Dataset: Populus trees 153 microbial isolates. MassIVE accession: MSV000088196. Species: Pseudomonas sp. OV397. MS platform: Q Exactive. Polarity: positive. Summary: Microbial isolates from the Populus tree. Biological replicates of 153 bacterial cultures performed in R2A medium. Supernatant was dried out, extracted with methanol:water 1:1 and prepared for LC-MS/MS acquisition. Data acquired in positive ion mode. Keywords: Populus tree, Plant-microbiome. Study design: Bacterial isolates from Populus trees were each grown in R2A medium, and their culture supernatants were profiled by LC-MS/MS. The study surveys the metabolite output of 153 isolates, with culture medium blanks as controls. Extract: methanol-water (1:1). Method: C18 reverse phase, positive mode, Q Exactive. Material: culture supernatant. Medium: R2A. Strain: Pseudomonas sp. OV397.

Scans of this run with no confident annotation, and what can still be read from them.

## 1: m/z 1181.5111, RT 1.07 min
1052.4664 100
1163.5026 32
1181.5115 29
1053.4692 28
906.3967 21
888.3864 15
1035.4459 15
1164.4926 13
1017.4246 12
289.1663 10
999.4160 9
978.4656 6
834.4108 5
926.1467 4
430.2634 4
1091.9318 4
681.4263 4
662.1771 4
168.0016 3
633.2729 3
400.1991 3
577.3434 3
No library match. Formula: undetermined. Neutral losses: H2O to 1163.5026, C5H7NO3 to 1052.4664.

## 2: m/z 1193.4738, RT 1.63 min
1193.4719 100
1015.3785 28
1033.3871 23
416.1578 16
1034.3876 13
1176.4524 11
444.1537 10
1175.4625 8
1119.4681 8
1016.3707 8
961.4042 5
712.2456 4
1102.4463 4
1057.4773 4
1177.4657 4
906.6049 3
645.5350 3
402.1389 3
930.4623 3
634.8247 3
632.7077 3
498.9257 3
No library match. Formula: undetermined. Neutral losses: H2O to 1175.4625.

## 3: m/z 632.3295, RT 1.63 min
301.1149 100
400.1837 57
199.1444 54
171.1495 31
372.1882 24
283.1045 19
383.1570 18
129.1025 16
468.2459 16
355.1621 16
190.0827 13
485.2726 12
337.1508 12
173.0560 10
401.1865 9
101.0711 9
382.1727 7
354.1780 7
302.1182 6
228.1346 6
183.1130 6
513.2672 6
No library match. Tentative formulas, best first: C34H47N3NaO7+, score 0.26. By mass alone: 173.0560 C6H9N2O4+, 171.1495 C9H19N2O+, 101.0711 C4H9N2O+.

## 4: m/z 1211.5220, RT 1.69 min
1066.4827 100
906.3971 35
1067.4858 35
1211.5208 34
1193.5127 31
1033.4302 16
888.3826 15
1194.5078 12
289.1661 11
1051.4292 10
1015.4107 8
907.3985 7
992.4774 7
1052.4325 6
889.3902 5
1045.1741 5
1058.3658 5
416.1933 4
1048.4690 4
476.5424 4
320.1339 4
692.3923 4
Tentative composition C48H79N10O26+. Another ion of the same compound would help confirm this.
Peaks:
- 1211.5208: C48H79N10O26+ (precursor)
- 1058.3658: C38H60N9O26+
- 320.1339: C13H22NO8+
- 289.1661: C15H21N4O2+

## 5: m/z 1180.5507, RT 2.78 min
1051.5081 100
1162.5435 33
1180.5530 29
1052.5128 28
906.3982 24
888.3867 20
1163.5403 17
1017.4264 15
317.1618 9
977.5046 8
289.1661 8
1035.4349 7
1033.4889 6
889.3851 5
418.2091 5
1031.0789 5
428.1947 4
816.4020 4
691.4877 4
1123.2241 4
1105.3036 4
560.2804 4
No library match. Formula: undetermined. Neutral losses: H2O to 1162.5435, C5H7NO3 to 1051.5081.

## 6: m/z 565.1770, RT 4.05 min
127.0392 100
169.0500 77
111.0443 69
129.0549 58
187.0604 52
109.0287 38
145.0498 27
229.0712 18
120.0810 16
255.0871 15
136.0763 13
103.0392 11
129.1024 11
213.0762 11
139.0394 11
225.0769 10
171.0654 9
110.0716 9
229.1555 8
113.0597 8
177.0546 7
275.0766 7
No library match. Formula: undetermined. By mass alone: 171.0654 C8H11O4+, 145.0498 C6H9O4+, 139.0394 C7H7O3+, 136.0763 C8H10NO+, 129.0549 C6H9O3+, 127.0392 C6H7O3+, 113.0597 C6H9O2+, 111.0443 C6H7O2+, 110.0716 C5H8N3+, 109.0287 C6H5O2+, 103.0392 C4H7O3+.

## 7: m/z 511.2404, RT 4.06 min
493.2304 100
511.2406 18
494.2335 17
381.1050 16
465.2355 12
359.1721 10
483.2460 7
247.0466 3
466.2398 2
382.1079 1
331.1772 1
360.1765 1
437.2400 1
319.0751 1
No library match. Tentative formulas, best first: C23H35N4O9+, score 0.58. The first would be C23H34N4O9 as [M+H]+. Assuming C23H35N4O9+: main product ions: 493.2304 C23H33N4O8+, 483.2460 C22H35N4O8+, 465.2355 C22H33N4O7+, 381.1050 C15H17N4O8+, 359.1721 C18H23N4O4+. Neutral losses: H2O to 493.2304, CH2O2 to 465.2355.

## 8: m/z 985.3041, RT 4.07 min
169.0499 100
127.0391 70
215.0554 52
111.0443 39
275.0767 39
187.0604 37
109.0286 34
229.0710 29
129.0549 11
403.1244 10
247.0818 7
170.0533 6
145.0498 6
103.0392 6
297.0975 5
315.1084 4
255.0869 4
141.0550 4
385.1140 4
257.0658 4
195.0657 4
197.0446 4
Tentative composition C40H57O28+.
Peaks:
- 403.1244: C17H23O11+
- 315.1084: C14H19O8+
- 297.0975: C14H17O7+
- 275.0767: C11H15O8+
- 247.0818: C10H15O7+
- 229.0710: C10H13O6+
- 215.0554: C9H11O6+
- 187.0604: C8H11O5+
- 169.0499: C8H9O4+
- 145.0498: C6H9O4+
- 129.0549: C6H9O3+
- 127.0391: C6H7O3+
- 111.0443: C6H7O2+
- 109.0286: C6H5O2+
- 103.0392: C4H7O3+

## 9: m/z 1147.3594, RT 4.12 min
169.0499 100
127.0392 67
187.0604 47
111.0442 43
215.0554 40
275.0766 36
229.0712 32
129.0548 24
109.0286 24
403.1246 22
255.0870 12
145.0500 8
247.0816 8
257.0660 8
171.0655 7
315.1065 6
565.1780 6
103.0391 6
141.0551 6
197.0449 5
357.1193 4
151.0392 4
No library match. Formula: undetermined. By mass alone: 171.0655 C8H11O4+, 169.0499 C8H9O4+, 145.0500 C6H9O4+, 141.0551 C7H9O3+, 129.0548 C6H9O3+, 127.0392 C6H7O3+, 111.0442 C6H7O2+, 109.0286 C6H5O2+, 103.0391 C4H7O3+.
